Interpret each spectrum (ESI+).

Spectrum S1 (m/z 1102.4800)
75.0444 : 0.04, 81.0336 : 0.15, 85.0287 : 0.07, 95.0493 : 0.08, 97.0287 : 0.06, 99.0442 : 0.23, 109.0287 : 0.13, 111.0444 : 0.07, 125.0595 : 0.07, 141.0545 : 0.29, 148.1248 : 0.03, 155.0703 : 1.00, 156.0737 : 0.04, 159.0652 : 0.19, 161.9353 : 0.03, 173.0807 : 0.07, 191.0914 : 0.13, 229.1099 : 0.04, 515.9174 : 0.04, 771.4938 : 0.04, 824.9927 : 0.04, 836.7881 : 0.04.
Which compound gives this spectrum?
C44H80NO30+; most likely C22H38O15 as [2M+NH4]+. No structure assigned. Another ion of the same compound would help confirm this. Estimated probability 0.71. Elutes at 304 s.
Fragment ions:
  191.0914 = C8H15O5+
  173.0807 = C8H13O4+
  159.0652 = C7H11O4+
  155.0703 = C8H11O3+
  141.0545 = C7H9O3+
  125.0595 = C7H9O2+
  111.0444 = C6H7O2+
  109.0287 = C6H5O2+
  99.0442 = C5H7O2+
  97.0287 = C5H5O2+
  95.0493 = C6H7O+
  85.0287 = C4H5O2+
  81.0336 = C5H5O+
  75.0444 = C3H7O2+

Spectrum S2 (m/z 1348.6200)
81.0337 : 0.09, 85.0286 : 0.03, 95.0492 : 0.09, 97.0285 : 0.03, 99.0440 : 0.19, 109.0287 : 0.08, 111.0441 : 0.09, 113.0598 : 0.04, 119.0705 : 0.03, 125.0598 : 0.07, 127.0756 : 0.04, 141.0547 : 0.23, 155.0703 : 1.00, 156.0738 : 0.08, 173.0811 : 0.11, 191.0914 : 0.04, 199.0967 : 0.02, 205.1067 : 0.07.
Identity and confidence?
Fragments with one fitting formula: 155.0703 C8H11O3+, 141.0547 C7H9O3+, 125.0598 C7H9O2+, 111.0441 C6H7O2+, 109.0287 C6H5O2+, 99.0440 C5H7O2+, 95.0492 C6H7O+, 81.0337 C5H5O+. No formula scored well. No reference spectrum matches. Elutes at 296 s.

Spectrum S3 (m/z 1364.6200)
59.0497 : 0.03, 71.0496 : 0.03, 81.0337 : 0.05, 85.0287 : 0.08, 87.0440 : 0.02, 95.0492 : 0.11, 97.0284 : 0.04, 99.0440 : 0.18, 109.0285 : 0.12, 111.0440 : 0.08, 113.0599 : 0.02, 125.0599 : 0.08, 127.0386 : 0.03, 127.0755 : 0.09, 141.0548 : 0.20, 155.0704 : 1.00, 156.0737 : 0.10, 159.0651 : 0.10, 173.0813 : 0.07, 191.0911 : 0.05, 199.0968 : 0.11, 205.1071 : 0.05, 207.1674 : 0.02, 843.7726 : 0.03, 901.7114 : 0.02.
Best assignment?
Fragments with one fitting formula: 155.0704 C8H11O3+, 141.0548 C7H9O3+, 127.0755 C7H11O2+, 125.0599 C7H9O2+, 111.0440 C6H7O2+, 109.0285 C6H5O2+, 99.0440 C5H7O2+, 95.0492 C6H7O+, 85.0287 C4H5O2+. No formula scored well. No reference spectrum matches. Elutes at 299 s.

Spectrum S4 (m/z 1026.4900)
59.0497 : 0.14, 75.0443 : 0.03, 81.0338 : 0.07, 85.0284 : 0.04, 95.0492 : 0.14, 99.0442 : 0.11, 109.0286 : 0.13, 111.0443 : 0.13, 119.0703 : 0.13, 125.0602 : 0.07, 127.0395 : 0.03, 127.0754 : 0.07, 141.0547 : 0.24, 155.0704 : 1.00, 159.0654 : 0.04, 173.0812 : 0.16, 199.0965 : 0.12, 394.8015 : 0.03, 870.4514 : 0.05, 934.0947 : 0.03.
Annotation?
Fragments with one fitting formula: 155.0704 C8H11O3+, 141.0547 C7H9O3+, 127.0754 C7H11O2+, 125.0602 C7H9O2+, 119.0703 C5H11O3+, 111.0443 C6H7O2+, 109.0286 C6H5O2+, 99.0442 C5H7O2+, 95.0492 C6H7O+, 81.0338 C5H5O+, 59.0497 C3H7O+. No formula scored well. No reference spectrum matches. Elutes at 300 s.

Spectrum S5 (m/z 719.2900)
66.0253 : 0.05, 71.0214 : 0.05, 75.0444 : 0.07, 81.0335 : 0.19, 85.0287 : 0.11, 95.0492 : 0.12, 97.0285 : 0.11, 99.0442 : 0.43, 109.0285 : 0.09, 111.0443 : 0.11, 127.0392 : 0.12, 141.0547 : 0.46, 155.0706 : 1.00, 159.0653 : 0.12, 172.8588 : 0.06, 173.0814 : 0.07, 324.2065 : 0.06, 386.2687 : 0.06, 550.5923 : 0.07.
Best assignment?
Ranked ion formulas (unconfirmed): C36H47O15+ (score 0.76, explains 80%). Top candidate: [M+H]+ of C36H46O15. If C36H47O15+: assigned ions: 173.0814 C8H13O4+, 159.0653 C7H11O4+, 155.0706 C8H11O3+, 141.0547 C7H9O3+, 127.0392 C6H7O3+, 111.0443 C6H7O2+, 109.0285 C6H5O2+, 99.0442 C5H7O2+, 97.0285 C5H5O2+, 95.0492 C6H7O+, 85.0287 C4H5O2+, 81.0335 C5H5O+, 75.0444 C3H7O2+. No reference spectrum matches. Elutes at 301 s.

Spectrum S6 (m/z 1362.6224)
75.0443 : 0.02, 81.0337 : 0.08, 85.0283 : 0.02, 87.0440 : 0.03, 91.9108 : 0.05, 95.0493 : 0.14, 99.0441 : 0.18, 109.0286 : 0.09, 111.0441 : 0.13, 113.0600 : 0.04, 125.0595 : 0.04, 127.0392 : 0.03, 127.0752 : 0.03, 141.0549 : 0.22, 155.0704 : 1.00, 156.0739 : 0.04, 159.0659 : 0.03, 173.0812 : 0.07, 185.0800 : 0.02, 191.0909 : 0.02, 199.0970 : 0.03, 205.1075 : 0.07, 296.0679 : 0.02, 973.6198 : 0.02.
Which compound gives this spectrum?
Fragments with one fitting formula: 155.0704 C8H11O3+, 141.0549 C7H9O3+, 111.0441 C6H7O2+, 109.0286 C6H5O2+, 99.0441 C5H7O2+, 95.0493 C6H7O+, 81.0337 C5H5O+. No formula scored well. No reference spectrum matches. Elutes at 303 s.

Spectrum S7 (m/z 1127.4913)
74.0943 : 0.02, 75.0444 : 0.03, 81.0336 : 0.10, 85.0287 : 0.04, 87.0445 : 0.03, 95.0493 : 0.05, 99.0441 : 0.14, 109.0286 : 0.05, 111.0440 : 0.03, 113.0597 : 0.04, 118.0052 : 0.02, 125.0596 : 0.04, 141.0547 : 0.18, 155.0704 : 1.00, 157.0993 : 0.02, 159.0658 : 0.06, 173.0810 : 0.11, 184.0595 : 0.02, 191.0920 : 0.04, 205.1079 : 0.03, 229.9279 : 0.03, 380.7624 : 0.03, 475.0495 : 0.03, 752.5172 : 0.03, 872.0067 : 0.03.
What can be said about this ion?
Tentatively Demethyl chromomycin A4, COC(C(=O)C(O)C(C)O)C1Cc2cc3cc(OC4CC(OC5CC(O)C(OC)C(C)O5)C(OC(C)=O)C(C)O4)c(C)c(O)c3c(O)c2C(=O)C1OC1CC(OC2CC(OC3CC(C)(O)C(O)C(C)O3)C(O)C(C)O2)C(O)CO1 or a related isomer (C54H78O25, [M+H]+). Estimated probability 0.51. Elutes at 303 s.
Fragment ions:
  191.0920 = C8H15O5+
  173.0810 = C8H13O4+
  159.0658 = C7H11O4+
  155.0704 = C8H11O3+
  141.0547 = C7H9O3+
  113.0597 = C6H9O2+
  109.0286 = C6H5O2+
  99.0441 = C5H7O2+
  95.0493 = C6H7O+
  85.0287 = C4H5O2+
  81.0336 = C5H5O+

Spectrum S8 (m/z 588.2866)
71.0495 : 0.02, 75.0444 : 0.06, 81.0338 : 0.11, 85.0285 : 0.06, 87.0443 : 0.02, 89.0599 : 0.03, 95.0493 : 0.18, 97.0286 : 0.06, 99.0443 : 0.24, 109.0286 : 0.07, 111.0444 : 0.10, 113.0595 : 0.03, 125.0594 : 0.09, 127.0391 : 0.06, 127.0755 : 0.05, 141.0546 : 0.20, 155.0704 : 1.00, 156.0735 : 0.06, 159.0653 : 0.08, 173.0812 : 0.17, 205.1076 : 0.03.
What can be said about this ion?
Best ion formula, uncertain: C24H46NO15+. Estimated probability 0.67. Elutes at 299 s.
Fragment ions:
  173.0812 = C8H13O4+
  159.0653 = C7H11O4+
  155.0704 = C8H11O3+
  141.0546 = C7H9O3+
  127.0755 = C7H11O2+
  127.0391 = C6H7O3+
  125.0594 = C7H9O2+
  111.0444 = C6H7O2+
  109.0286 = C6H5O2+
  99.0443 = C5H7O2+
  97.0286 = C5H5O2+
  95.0493 = C6H7O+
  85.0285 = C4H5O2+
  81.0338 = C5H5O+
  75.0444 = C3H7O2+

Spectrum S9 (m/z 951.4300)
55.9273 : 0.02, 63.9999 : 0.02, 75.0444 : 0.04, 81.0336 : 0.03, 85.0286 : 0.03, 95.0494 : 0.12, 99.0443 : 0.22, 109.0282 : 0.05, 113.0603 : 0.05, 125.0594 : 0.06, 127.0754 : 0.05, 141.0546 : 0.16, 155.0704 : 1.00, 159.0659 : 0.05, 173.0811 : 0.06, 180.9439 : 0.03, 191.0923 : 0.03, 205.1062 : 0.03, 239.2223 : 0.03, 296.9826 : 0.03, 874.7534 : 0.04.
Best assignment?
Fragments with one fitting formula: 155.0704 C8H11O3+, 141.0546 C7H9O3+, 99.0443 C5H7O2+, 95.0494 C6H7O+. No formula scored well. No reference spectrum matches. Elutes at 298 s.

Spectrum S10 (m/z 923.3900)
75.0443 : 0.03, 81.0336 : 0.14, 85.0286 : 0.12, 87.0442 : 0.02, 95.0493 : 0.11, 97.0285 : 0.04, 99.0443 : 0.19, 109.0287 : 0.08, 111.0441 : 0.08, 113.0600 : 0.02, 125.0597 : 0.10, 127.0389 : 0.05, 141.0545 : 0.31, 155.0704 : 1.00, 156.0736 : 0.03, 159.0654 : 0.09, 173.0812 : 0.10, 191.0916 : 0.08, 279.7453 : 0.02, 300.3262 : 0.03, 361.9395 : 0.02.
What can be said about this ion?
Fragments with one fitting formula: 159.0654 C7H11O4+, 155.0704 C8H11O3+, 141.0545 C7H9O3+, 125.0597 C7H9O2+, 111.0441 C6H7O2+, 109.0287 C6H5O2+, 99.0443 C5H7O2+, 95.0493 C6H7O+, 85.0286 C4H5O2+, 81.0336 C5H5O+. No formula scored well. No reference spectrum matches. Elutes at 297 s.

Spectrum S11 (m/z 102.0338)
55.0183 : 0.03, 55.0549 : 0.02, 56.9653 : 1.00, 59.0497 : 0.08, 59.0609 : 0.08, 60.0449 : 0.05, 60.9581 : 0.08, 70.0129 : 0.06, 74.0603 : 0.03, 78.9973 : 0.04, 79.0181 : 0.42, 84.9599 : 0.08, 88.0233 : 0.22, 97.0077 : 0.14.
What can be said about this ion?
No formula scored well. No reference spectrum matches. Elutes at 297 s.

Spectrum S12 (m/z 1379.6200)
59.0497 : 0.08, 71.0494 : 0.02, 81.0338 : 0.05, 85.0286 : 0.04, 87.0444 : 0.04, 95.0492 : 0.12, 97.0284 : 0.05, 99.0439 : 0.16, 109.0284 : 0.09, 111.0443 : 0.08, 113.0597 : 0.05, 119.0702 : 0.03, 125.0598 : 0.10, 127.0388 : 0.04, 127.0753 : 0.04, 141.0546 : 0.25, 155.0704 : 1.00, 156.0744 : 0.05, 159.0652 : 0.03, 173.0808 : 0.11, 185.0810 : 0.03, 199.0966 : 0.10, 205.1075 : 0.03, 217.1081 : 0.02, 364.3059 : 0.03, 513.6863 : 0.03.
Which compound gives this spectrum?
Fragments with one fitting formula: 155.0704 C8H11O3+, 141.0546 C7H9O3+, 125.0598 C7H9O2+, 111.0443 C6H7O2+, 109.0284 C6H5O2+, 97.0284 C5H5O2+, 95.0492 C6H7O+, 81.0338 C5H5O+, 59.0497 C3H7O+. No formula scored well. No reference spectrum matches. Elutes at 302 s.

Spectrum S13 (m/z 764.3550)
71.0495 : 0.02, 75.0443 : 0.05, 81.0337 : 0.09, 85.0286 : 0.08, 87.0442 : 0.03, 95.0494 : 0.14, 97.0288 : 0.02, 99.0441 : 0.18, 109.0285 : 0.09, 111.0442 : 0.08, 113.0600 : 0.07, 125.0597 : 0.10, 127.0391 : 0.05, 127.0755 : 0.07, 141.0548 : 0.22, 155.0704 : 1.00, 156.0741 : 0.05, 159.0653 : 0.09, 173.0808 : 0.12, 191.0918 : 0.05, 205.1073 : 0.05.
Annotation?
C31H58NO20+; most likely C31H54O20 as [M+NH4]+. No structure assigned. Estimated probability 0.85. Elutes at 299 s.
Fragment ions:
  205.1073 = C9H17O5+
  191.0918 = C8H15O5+
  173.0808 = C8H13O4+
  159.0653 = C7H11O4+
  155.0704 = C8H11O3+
  141.0548 = C7H9O3+
  127.0755 = C7H11O2+
  127.0391 = C6H7O3+
  125.0597 = C7H9O2+
  113.0600 = C6H9O2+
  111.0442 = C6H7O2+
  109.0285 = C6H5O2+
  99.0441 = C5H7O2+
  95.0494 = C6H7O+
  85.0286 = C4H5O2+
  81.0337 = C5H5O+
  75.0443 = C3H7O2+

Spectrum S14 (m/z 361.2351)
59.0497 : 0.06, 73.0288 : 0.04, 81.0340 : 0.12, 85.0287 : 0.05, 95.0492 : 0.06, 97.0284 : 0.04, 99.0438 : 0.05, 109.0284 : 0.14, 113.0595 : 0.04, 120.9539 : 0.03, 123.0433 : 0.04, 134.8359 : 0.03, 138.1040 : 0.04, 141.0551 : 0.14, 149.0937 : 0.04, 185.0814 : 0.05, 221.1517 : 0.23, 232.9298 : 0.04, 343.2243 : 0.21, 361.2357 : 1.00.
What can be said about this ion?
Best ion formula, uncertain: C20H34NaO4+. Estimated probability 0.84. Elutes at 300 s.
Fragment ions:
  361.2357 = C20H34NaO4+ precursor
  343.2243 = C20H32NaO3+ (loss of H2O)
  221.1517 = C12H22NaO2+
  185.0814 = C9H13O4+
  149.0937 = C8H14NaO+
  141.0551 = C7H9O3+
  123.0433 = C7H7O2+
  113.0595 = C6H9O2+
  109.0284 = C6H5O2+
  99.0438 = C5H7O2+
  97.0284 = C5H5O2+
  95.0492 = C6H7O+
  85.0287 = C4H5O2+
  81.0340 = C5H5O+
  73.0288 = C3H5O2+
  59.0497 = C3H7O+

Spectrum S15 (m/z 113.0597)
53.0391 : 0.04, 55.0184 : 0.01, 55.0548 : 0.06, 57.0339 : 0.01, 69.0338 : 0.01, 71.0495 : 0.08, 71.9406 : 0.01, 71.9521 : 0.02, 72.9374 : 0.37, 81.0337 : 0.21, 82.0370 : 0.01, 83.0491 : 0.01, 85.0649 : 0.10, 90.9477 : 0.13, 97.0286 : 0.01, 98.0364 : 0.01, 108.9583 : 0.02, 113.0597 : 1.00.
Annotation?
C6H9O2+; most likely C6H8O2 as [M+H]+. No structure assigned. Elutes at 298 s.

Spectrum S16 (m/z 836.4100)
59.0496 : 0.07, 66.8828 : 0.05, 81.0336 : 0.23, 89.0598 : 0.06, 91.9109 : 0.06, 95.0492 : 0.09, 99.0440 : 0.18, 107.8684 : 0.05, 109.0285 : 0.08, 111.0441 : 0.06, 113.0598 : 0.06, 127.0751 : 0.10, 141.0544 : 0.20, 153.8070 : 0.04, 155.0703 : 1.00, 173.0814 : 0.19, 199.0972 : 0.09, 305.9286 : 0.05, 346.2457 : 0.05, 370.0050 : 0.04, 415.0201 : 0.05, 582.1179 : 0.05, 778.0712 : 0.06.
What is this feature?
Fragments with one fitting formula: 155.0703 C8H11O3+, 113.0598 C6H9O2+, 111.0441 C6H7O2+, 109.0285 C6H5O2+, 99.0440 C5H7O2+, 95.0492 C6H7O+, 89.0598 C4H9O2+, 81.0336 C5H5O+, 59.0496 C3H7O+. No formula scored well. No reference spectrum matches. Elutes at 297 s.

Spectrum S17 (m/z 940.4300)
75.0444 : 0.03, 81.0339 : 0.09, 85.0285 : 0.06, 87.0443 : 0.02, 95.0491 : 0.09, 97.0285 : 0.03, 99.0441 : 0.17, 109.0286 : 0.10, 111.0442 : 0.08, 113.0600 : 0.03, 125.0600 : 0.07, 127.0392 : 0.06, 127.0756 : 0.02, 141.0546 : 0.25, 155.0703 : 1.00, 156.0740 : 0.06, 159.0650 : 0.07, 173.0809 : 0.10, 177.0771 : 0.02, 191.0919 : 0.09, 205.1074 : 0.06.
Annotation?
Fragments with one fitting formula: 155.0703 C8H11O3+, 141.0546 C7H9O3+, 127.0392 C6H7O3+, 125.0600 C7H9O2+, 111.0442 C6H7O2+, 109.0286 C6H5O2+, 99.0441 C5H7O2+, 95.0491 C6H7O+, 85.0285 C4H5O2+, 81.0339 C5H5O+. No formula scored well. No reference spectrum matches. Elutes at 300 s.

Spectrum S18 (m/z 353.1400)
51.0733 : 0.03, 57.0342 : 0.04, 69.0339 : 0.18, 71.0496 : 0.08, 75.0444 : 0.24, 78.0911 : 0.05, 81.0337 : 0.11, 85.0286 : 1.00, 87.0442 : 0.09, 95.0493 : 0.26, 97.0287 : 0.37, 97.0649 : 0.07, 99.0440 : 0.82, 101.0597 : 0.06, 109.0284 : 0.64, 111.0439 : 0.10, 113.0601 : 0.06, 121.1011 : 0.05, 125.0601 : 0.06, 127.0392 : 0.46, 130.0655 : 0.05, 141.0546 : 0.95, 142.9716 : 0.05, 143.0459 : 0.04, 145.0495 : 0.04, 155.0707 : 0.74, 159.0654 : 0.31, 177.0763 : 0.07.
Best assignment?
Fragments with one fitting formula: 159.0654 C7H11O4+, 155.0707 C8H11O3+, 141.0546 C7H9O3+, 127.0392 C6H7O3+, 125.0601 C7H9O2+, 121.1011 C9H13+, 113.0601 C6H9O2+, 111.0439 C6H7O2+, 109.0284 C6H5O2+, 101.0597 C5H9O2+, 99.0440 C5H7O2+, 97.0649 C6H9O+, 97.0287 C5H5O2+, 95.0493 C6H7O+, 87.0442 C4H7O2+, 85.0286 C4H5O2+, 81.0337 C5H5O+, 75.0444 C3H7O2+, 71.0496 C4H7O+, 69.0339 C4H5O+. Ranked ion formulas (unconfirmed): C18H25O5S+ (score 0.23, explains 100%). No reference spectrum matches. Elutes at 302 s.

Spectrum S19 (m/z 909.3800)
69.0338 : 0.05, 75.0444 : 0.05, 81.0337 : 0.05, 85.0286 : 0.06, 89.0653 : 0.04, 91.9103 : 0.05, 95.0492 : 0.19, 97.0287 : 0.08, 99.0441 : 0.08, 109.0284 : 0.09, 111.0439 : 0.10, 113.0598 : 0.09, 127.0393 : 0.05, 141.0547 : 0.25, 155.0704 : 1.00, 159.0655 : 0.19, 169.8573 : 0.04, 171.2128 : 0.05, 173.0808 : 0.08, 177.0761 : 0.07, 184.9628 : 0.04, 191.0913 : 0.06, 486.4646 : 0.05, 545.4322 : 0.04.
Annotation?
Fragments with one fitting formula: 159.0655 C7H11O4+, 155.0704 C8H11O3+, 141.0547 C7H9O3+, 113.0598 C6H9O2+, 111.0439 C6H7O2+, 109.0284 C6H5O2+, 99.0441 C5H7O2+, 97.0287 C5H5O2+, 95.0492 C6H7O+, 85.0286 C4H5O2+, 81.0337 C5H5O+, 69.0338 C4H5O+. No formula scored well. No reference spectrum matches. Elutes at 297 s.

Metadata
Organism or sample type: Homo sapiens
MS platform: Q Exactive
Preparation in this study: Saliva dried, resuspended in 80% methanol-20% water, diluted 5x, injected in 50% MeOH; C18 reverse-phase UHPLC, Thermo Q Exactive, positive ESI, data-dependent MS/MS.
Time: 19:00 h
Material: saliva
Extract: 80% methanol
Dataset: SEED - Saliva Dataset
Accession: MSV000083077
